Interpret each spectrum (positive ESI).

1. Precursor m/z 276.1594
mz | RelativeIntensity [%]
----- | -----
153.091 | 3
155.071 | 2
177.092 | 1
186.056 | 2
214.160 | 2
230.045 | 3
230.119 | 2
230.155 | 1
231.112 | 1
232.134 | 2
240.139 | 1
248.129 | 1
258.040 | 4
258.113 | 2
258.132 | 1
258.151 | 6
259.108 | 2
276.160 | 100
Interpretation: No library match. Formula: undetermined. By mass alone: 155.071 C8H11O3+. It comes off at 171 s.

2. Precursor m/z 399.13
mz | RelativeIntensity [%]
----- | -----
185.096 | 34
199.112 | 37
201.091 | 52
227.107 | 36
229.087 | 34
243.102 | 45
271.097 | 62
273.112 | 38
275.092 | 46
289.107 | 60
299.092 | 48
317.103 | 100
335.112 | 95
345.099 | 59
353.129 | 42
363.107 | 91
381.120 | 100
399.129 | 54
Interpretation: Likely calcium adduct ion: CaC15H28O8Na+. Confidence 0.84. It comes off at 171 s.

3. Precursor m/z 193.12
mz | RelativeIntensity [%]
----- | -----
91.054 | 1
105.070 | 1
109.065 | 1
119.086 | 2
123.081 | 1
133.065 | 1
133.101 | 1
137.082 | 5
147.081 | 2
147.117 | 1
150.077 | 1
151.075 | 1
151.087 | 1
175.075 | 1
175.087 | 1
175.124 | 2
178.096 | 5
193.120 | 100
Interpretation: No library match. Formula: undetermined. By mass alone: 151.087 C8H11N2O+, 150.077 C6H8N5+, 137.082 C6H9N4+, 123.081 C8H11O+, 119.086 C9H11+. It comes off at 172 s.

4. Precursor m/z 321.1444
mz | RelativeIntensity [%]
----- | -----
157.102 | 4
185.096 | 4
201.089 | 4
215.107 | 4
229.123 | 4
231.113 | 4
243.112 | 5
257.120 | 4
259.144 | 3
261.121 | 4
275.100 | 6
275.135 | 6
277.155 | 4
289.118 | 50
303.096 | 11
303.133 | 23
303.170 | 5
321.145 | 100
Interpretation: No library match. Formula: undetermined. It comes off at 174 s.

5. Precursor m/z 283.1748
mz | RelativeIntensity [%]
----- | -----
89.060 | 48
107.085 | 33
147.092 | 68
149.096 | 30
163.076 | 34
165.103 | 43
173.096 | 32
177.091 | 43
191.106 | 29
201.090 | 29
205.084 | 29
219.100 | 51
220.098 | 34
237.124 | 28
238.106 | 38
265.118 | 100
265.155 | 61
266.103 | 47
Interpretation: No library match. Formula: undetermined. By mass alone: 149.096 C10H13O+, 147.092 C9H11N2+, 89.060 C4H9O2+. Possible markers: 89.060 (polyethylene glycol unit). It comes off at 174 s.

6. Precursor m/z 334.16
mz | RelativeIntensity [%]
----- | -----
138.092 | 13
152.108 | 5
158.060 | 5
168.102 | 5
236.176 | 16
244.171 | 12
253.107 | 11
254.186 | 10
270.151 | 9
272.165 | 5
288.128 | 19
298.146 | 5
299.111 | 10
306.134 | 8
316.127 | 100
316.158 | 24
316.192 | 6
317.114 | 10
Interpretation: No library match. Formula: undetermined. By mass alone: 152.108 C9H14NO+, 138.092 C8H12NO+. It comes off at 176 s.

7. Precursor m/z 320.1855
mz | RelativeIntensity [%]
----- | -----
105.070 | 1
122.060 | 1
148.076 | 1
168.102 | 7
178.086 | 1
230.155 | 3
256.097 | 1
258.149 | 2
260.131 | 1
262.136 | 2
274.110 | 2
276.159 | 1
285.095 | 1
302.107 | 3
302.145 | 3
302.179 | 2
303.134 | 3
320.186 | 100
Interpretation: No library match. Formula: undetermined. By mass alone: 168.102 C9H14NO2+, 122.060 C7H8NO+, 105.070 C8H9+. It comes off at 176 s.

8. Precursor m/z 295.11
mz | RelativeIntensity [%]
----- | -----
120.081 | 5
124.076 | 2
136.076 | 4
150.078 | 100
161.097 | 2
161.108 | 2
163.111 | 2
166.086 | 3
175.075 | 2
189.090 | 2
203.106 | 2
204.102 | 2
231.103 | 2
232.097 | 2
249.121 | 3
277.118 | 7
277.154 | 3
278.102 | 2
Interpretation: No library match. Formula: undetermined. By mass alone: 150.078 C6H8N5+, 120.081 C8H10N+. It comes off at 177 s.

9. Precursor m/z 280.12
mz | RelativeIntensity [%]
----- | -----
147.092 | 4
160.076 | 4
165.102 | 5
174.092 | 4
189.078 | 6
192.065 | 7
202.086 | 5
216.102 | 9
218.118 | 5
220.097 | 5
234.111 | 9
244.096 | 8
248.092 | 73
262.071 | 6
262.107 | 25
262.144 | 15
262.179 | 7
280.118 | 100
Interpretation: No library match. Formula: undetermined. By mass alone: 165.102 C9H13N2O+, 147.092 C9H11N2+. It comes off at 178 s.

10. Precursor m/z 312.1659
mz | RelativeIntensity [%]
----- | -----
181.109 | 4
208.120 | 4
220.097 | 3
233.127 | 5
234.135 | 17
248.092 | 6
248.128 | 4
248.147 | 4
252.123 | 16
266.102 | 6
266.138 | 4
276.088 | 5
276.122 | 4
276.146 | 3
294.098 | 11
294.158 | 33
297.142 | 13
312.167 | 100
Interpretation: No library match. Formula: undetermined. It comes off at 178 s.

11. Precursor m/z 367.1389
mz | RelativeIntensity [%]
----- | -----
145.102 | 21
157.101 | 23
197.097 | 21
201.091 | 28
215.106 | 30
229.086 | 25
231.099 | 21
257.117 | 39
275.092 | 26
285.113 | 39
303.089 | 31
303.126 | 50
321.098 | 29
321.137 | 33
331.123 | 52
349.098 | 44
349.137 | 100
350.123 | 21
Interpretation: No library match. Formula: undetermined. It comes off at 178 s.

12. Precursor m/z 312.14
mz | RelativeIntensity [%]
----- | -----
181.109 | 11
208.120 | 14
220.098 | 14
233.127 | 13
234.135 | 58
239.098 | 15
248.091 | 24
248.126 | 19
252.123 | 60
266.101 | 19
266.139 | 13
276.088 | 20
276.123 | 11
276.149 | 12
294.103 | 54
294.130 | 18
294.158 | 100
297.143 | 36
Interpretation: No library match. Formula: undetermined. It comes off at 178 s.

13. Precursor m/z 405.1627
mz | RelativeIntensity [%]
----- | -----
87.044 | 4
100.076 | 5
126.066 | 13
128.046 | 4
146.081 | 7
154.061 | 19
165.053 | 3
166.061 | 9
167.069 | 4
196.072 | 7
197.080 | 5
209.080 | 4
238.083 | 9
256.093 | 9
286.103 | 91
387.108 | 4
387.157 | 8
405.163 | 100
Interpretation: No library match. Formula: undetermined. By mass alone: 154.061 C6H8N3O2+, 146.081 C6H12NO3+, 126.066 C5H8N3O+, 100.076 C5H10NO+. It comes off at 179 s.

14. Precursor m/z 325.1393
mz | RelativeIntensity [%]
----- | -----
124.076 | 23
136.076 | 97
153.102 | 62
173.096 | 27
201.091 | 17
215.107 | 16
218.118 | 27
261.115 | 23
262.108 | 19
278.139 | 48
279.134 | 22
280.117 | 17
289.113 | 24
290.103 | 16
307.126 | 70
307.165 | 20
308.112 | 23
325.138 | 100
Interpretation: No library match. Formula: undetermined. By mass alone: 153.102 C8H13N2O+, 136.076 C8H10NO+, 124.076 C7H10NO+. Possible markers: 136.076 (tyrosine immonium). It comes off at 180 s.

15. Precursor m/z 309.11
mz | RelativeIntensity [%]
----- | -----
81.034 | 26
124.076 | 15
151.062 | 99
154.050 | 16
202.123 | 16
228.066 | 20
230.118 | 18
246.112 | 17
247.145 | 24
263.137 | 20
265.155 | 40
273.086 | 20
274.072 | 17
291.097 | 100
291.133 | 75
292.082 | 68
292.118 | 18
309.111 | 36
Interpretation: Likely metal adduct ion. Confidence 0.59. It comes off at 180 s.

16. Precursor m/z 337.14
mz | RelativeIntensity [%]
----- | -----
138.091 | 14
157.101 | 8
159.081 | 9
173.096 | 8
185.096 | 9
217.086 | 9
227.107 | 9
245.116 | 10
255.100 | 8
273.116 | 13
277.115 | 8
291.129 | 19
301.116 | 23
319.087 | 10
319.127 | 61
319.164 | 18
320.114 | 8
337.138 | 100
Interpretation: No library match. Formula: undetermined. By mass alone: 138.091 C8H12NO+. It comes off at 183 s.

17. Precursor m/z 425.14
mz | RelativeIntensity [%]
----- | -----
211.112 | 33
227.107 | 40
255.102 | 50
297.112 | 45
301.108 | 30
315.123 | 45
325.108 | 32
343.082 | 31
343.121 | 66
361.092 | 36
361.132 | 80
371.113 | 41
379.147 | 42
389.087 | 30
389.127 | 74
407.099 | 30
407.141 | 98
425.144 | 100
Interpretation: Likely calcium adduct ion: CaC15H31NO8S+. A better scan would help confirm this. Confidence 0.69. It comes off at 183 s.

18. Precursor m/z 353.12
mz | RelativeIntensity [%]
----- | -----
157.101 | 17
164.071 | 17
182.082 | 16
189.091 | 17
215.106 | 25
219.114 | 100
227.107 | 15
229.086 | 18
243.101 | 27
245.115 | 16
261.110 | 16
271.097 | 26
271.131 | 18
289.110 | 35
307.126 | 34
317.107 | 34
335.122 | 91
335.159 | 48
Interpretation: Likely calcium adduct ion: CaC15H25N2O3S+. Confidence 0.66. It comes off at 184 s.

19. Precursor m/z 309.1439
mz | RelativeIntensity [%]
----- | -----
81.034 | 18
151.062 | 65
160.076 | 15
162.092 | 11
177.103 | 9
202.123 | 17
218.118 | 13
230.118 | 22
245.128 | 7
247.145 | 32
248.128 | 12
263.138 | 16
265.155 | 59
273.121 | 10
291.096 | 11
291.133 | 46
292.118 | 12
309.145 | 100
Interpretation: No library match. Formula: undetermined. By mass alone: 151.062 C6H7N4O+, 81.034 C5H5O+. It comes off at 185 s.

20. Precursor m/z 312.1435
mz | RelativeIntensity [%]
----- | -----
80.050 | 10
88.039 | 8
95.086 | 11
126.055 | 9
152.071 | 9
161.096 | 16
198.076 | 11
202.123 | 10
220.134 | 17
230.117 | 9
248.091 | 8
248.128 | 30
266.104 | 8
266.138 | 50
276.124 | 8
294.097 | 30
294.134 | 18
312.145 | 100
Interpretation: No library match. Formula: undetermined. By mass alone: 152.071 C8H10NO2+, 126.055 C6H8NO2+, 95.086 C7H11+, 88.039 C3H6NO2+, 80.050 C5H6N+. It comes off at 185 s.

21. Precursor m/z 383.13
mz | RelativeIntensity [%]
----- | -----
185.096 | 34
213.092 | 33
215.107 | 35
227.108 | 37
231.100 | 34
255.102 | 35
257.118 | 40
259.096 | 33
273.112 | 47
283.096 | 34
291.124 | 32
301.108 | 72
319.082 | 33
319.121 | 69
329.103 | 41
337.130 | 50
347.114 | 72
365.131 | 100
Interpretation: Likely calcium adduct ion: CaC18H28O4Cl+. Confidence 0.62. It comes off at 185 s.

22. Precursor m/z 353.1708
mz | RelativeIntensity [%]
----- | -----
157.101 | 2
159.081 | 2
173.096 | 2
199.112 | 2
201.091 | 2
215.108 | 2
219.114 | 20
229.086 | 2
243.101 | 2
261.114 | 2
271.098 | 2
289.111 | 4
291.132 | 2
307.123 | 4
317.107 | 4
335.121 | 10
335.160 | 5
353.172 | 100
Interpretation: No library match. Formula: undetermined. It comes off at 186 s.

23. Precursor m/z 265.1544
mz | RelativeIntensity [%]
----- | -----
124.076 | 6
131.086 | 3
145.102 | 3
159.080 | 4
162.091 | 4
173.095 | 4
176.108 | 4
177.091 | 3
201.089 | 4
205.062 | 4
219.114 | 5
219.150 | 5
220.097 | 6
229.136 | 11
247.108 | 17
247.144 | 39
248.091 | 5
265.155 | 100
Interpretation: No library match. Formula: undetermined. By mass alone: 131.086 C10H11+, 124.076 C7H10NO+. It comes off at 186 s.

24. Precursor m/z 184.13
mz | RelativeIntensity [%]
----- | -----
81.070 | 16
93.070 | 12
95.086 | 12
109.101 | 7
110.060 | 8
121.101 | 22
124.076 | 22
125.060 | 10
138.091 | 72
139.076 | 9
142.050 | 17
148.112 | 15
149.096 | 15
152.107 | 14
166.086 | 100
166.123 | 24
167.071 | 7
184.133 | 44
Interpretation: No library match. Formula: undetermined. By mass alone: 138.091 C8H12NO+, 109.101 C8H13+. It comes off at 187 s.

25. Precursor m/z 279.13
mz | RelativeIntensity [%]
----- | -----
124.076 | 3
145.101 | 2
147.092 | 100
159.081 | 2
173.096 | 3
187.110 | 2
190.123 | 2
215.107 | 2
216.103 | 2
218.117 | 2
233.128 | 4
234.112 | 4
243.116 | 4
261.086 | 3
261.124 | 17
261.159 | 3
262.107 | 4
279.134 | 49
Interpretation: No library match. Formula: undetermined. It comes off at 187 s.

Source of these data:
Source given for the study: environmental samples
Acquired on: Q Exactive
Preparation in this study: Seawater extracted by PPL solid-phase extraction, eluted with 100% methanol; reverse-phase C18 LC-MS/MS on a Q Exactive in positive electrospray mode.
Latitude and longitude as deposited: 34.85 N, 121.52 W
Extract: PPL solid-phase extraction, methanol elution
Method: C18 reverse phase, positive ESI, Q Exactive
Material: seawater dissolved organic matter
Data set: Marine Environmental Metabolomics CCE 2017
